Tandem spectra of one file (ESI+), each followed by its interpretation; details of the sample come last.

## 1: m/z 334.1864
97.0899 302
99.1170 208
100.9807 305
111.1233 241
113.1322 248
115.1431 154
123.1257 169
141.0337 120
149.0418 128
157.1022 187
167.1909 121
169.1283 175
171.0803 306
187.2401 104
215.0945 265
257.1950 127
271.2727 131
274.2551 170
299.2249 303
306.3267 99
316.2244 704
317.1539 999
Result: By mass alone: 157.1022 C12H13+, 113.1322 C8H17+, 99.1170 C7H15+. It comes off at 625 s.

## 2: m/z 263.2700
104.9923 144
109.1012 23
121.1010 21
123.0806 33
132.1385 999 C7H18NO+
137.0963 21
146.1546 22
203.1064 24
217.1227 23
217.1594 24
227.1442 23
245.1172 43
245.1536 67
245.1909 26
245.2271 33
Result: Tentative composition C14H35N2O2+. (p = 0.74). It comes off at 644 s.

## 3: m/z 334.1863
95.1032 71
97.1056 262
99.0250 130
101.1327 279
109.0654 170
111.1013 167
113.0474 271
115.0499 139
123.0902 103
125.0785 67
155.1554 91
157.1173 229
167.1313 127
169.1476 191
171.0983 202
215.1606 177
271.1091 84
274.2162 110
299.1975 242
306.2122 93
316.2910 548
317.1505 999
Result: By mass alone: 115.0499 C4H7N2O2+, 109.0654 C7H9O+, 101.1327 C7H17+. It comes off at 653 s.

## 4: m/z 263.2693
95.0855 21
104.9922 138
109.1013 27
113.0599 21
121.1012 23
123.0805 35
132.1384 999 C7H18NO+
137.0965 35
175.1121 24
203.1070 34
205.0859 22
217.1226 29
217.1591 26
227.1427 24
245.1172 30
245.1537 67
245.1901 27
245.2268 43
Result: Tentative composition C14H35N2O2+. (p = 0.74). It comes off at 635 s.

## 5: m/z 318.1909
95.0854 52 C7H11+
97.0647 381 C6H9O+
99.0441 999 C5H7O2+
101.0598 133 C5H9O2+
109.0645 39
109.1014 32
111.0441 41 C6H7O2+
111.0806 46 C7H11O+
113.0601 77 C6H9O2+
115.0755 322 C6H11O2+
123.0807 92 C8H11O+
125.0603 47 C7H9O2+
137.0971 42 C9H13O+
139.0761 29
141.0913 63 C8H13O2+
142.1000 29
143.0719 28
157.0862 366 C8H13O3+
165.0920 25
167.1081 25
169.0862 53 C9H13O3+
318.1909 81 precursor
Result: C15H28NO6+; most likely C15H24O6 as [M+NH4]+. No structure assigned. (p = 0.87). It comes off at 629 s.
Chance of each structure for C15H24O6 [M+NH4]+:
  11% CC=COC1C(C2COC(C)(C)O2)OC2OC(C)(C)OC21
  89% something else

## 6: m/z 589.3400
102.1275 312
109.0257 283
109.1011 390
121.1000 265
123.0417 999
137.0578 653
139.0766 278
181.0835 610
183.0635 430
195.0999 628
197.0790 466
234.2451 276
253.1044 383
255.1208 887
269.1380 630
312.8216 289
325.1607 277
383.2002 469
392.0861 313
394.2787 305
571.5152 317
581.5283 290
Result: By mass alone: 109.1011 C8H13+, 102.1275 C6H16N+. It comes off at 649 s.

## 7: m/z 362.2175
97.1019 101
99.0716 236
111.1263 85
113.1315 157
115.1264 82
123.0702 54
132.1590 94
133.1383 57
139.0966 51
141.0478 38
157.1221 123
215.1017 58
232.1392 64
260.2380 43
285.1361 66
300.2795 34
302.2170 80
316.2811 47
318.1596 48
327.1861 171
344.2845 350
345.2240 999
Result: Composition C17H32NO7+; not identified further. This scan alone may not settle the call. It comes off at 656 s.

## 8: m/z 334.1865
95.9807 154
97.0646 873 C6H9O+
99.0439 554 C5H7O2+
101.0596 566 C5H9O2+
109.0649 282 C7H9O+
111.0810 182 C7H11O+
113.0595 377 C6H9O2+
115.0754 363 C6H11O2+
123.0806 351 C8H11O+
131.0700 301 C6H11O3+
169.0861 358 C9H13O3+
215.1285 999 C11H19O4+
215.1910 147
295.8299 131
317.2863 153
Result: Tentative composition C15H28NO7+. This spectrum alone may not be enough to confirm it. (p = 0.81). It comes off at 633 s.

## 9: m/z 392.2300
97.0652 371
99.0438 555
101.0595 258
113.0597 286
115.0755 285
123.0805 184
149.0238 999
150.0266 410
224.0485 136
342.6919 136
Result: By mass alone: 115.0755 C6H11O2+, 97.0652 C6H9O+. It comes off at 640 s.

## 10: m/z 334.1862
97.0647 999 C6H9O+
99.0439 750 C5H7O2+
101.0598 505 C5H9O2+
109.0652 331 C7H9O+
109.1014 269 C8H13+
111.0440 231 C6H7O2+
113.0598 402 C6H9O2+
115.0756 513 C6H11O2+
121.9653 169
123.0800 332 C8H11O+
127.0755 226 C7H11O2+
131.0708 513 C6H11O3+
157.0866 337 C8H13O3+
169.0868 496 C9H13O3+
195.2234 175
215.1286 961 C11H19O4+
241.2762 233
255.9694 160
288.2325 172
316.1930 312
317.2884 367
326.8345 172
Result: Tentative composition C15H28NO7+. This spectrum alone may not be enough to confirm it. (p = 0.82). It comes off at 642 s.

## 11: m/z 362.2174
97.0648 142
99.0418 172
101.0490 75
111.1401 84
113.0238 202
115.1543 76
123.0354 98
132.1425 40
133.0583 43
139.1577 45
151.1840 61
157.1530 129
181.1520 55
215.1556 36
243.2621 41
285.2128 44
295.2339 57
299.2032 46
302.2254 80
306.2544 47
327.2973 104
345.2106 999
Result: Composition C17H32NO7+; not identified further. This scan alone may not settle the call. It comes off at 638 s.

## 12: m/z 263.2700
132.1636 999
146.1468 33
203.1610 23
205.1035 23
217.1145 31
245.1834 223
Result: Tentative composition C14H35N2O2+. This scan alone may not settle the call. Some main peaks are unassigned, so the spectrum may be mixed. It comes off at 645 s.

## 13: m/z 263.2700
132.1383 999 C7H18NO+
146.1770 27
203.1076 21
217.1487 29
245.1851 233
Result: Tentative composition C14H35N2O2+. This scan alone may not settle the call. (p = 0.73). It comes off at 658 s.

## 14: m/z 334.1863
91.0537 190 C7H7+
95.0857 305 C7H11+
97.0645 610 C6H9O+
99.0441 462 C5H7O2+
101.0592 331 C5H9O2+
109.0648 248 C7H9O+
110.1050 149
113.0595 405 C6H9O2+
115.0753 240 C6H11O2+
123.0804 179 C8H11O+
123.1172 163 C9H15+
125.0604 148 C7H9O2+
130.9229 128
131.0715 221
169.0859 386 C9H13O3+
215.1284 999 C11H19O4+
239.9815 124
240.2683 152
241.2738 258
306.2822 151
316.1905 250
317.2850 289
Result: Tentative composition C15H28NO7+. This spectrum alone may not be enough to confirm it. (p = 0.82). It comes off at 653 s.

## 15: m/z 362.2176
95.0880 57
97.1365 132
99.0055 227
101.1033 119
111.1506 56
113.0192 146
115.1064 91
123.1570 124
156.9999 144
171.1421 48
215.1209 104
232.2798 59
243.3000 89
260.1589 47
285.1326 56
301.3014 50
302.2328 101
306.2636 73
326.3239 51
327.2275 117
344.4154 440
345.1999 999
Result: Composition C17H32NO7+; not identified further. This scan alone may not settle the call. It comes off at 628 s.

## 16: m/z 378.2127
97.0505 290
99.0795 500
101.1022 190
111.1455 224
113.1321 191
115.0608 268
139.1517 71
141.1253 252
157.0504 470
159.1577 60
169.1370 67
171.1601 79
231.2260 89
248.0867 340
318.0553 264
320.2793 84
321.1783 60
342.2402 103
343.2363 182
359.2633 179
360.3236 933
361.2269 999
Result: By mass alone: 171.1601 C8H19N4+, 113.1321 C8H17+, 97.0505 C3H5N4+. It comes off at 633 s.

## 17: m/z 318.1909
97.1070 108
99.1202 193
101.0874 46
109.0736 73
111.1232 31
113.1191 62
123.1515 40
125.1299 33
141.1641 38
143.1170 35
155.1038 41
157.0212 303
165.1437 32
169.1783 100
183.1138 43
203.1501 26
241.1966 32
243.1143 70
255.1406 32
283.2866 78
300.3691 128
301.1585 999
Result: Tentative composition C15H28NO6+. This scan alone may not settle the call. Some main peaks are unassigned, so the spectrum may be mixed. It comes off at 629 s.

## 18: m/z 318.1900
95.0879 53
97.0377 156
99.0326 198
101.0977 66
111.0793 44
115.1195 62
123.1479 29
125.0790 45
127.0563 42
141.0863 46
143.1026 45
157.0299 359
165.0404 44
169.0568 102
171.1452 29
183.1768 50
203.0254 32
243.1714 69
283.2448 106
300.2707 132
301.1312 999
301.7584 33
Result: Composition C15H28NO6+; not identified further. This scan alone may not settle the call. It comes off at 639 s.

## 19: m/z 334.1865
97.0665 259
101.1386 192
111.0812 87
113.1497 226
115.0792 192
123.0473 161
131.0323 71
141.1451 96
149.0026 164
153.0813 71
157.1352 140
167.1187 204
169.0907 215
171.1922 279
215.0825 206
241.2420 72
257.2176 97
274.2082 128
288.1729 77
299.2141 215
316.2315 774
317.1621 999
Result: By mass alone: 167.1187 C9H15N2O+, 111.0812 C7H11O+. It comes off at 634 s.

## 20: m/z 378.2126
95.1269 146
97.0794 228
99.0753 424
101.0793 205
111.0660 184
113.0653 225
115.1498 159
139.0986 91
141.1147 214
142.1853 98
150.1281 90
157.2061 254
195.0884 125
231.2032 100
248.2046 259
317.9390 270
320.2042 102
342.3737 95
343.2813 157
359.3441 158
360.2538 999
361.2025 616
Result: By mass alone: 150.1281 C10H16N+, 111.0660 C4H7N4+. It comes off at 651 s.

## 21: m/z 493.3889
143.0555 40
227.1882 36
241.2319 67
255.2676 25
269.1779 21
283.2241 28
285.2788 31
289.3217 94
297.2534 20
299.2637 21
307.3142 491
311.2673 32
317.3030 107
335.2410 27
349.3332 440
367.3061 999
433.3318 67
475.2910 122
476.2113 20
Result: Tentative composition C30H53O5+. This scan alone may not settle the call. Some main peaks are unassigned, so the spectrum may be mixed. It comes off at 649 s.

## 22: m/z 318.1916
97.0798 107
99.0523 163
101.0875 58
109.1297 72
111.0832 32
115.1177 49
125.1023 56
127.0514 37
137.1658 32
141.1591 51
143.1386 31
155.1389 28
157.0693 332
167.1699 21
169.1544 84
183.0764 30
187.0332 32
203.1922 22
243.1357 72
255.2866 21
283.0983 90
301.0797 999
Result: Composition C15H28NO6+; not identified further. This scan alone may not settle the call. Some main peaks are unassigned, so the spectrum may be mixed. It comes off at 657 s.

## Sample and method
Organism or sample type: Homo sapiens
Acquired on: LTQ Velos ETD
Sample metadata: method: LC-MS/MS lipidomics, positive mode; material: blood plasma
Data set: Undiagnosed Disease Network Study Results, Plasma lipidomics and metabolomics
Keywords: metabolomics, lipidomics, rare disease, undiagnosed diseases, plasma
